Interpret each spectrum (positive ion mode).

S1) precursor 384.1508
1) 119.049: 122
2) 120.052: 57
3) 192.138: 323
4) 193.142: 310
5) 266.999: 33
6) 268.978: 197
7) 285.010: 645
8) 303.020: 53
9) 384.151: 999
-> Reads as siloxane background ion. This scan alone may not settle the call. (p = 0.93). It comes off at 483 s.

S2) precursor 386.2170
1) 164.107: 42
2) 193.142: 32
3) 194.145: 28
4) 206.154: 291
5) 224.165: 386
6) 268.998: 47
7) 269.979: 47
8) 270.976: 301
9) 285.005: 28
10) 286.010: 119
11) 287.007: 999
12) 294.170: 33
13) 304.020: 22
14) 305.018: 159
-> Composition C19H32NO7+; not identified further. This scan alone may not settle the call. It comes off at 483 s.

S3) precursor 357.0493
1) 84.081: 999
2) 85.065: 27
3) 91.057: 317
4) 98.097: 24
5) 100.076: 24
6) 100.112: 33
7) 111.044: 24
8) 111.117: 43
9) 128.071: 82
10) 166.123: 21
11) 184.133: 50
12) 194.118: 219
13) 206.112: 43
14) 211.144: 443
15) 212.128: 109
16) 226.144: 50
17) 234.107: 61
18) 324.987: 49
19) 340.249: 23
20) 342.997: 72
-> Small ions: 128.071 C6H10NO2+, 84.081 C5H10N+. Commonly read as 84.081 (lysine or pipecolate immonium), though other structures fit. No confident formula. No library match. It comes off at 485 s.

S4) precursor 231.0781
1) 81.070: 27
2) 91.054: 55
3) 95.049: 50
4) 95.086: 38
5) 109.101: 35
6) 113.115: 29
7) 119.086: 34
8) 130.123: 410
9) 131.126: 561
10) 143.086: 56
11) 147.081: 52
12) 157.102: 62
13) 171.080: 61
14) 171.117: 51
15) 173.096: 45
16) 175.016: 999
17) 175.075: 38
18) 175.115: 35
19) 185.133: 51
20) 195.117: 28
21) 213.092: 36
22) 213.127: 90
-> Neutral losses: C4H8 to 175.016. Small ions: 143.086 C11H11+, 95.049 C6H7O+, 91.054 C7H7+. No confident formula. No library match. It comes off at 485 s.

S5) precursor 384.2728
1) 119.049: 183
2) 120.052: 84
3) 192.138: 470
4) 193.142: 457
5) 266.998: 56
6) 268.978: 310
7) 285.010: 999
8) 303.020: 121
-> Composition C24H35N2O2+; not identified further. The selected precursor is its M+1 isotope peak. It comes off at 484 s.

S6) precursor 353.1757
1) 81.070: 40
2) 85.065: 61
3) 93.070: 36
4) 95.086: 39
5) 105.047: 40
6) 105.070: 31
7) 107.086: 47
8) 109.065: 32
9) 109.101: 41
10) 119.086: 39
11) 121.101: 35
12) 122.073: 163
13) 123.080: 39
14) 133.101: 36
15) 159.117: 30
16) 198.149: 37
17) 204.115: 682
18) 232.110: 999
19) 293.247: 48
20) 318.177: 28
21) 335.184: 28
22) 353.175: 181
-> Ion C16H31Cl2N2O2+, likely [M+H]+ of C16H30Cl2N2O2; structure open. This scan alone may not settle the call. (p = 0.82). It comes off at 486 s.
Candidates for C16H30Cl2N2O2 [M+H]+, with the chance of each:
  O=C(CCCCC(=O)NCCCCCCl)NCCCCCCl (in silico) 12%
  something else 88%
Peaks:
  81.070 = C6H9+
  85.065 = C5H9O+
  107.086 = C8H11+
  109.101 = C8H13+
  122.073 = C5H13ClN+
  204.115 = C10H19ClNO+
  232.110 = C11H19ClNO2+
  353.175 = C16H31Cl2N2O2+ precursor

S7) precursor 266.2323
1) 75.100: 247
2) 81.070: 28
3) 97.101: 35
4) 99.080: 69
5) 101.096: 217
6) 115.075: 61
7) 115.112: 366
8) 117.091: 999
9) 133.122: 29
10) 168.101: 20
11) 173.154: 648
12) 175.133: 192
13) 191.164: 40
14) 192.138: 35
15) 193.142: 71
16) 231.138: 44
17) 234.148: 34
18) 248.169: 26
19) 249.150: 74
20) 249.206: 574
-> Tentatively Tri(propylene glycol) butyl ether, CCCCOCC(C)OCC(C)OCC(C)O or a related isomer (C13H28O4, [M+NH4]+). Class: Organooxygen compounds. (p = 0.55). It comes off at 483 s.
Peaks:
  99.080 = C6H11O+
  101.096 = C6H13O+
  115.075 = C6H11O2+
  115.112 = C7H15O+
  117.091 = C6H13O2+
  173.154 = C10H21O2+ (loss of C3H11NO2)
  191.164 = C10H23O3+ (loss of C3H9NO)
  249.206 = C13H29O4+ (loss of NH3)

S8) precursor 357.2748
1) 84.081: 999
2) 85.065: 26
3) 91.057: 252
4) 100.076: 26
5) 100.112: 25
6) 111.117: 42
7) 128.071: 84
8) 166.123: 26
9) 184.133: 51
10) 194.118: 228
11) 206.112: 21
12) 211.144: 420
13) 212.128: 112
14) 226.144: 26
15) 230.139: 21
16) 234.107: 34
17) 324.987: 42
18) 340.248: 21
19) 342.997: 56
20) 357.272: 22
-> Best ion formula, uncertain: C19H37N2O4+. (p = 0.80). It comes off at 484 s.
Peaks:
  84.081 = C5H10N+
  111.117 = C8H15+
  128.071 = C6H10NO2+
  184.133 = C10H18NO2+
  194.118 = C11H16NO2+
  211.144 = C11H19N2O2+
  212.128 = C11H18NO3+
  357.272 = C19H37N2O4+ precursor

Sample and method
Source given for the study: environmental samples
Mass spectrometer: Q Exactive
Preparation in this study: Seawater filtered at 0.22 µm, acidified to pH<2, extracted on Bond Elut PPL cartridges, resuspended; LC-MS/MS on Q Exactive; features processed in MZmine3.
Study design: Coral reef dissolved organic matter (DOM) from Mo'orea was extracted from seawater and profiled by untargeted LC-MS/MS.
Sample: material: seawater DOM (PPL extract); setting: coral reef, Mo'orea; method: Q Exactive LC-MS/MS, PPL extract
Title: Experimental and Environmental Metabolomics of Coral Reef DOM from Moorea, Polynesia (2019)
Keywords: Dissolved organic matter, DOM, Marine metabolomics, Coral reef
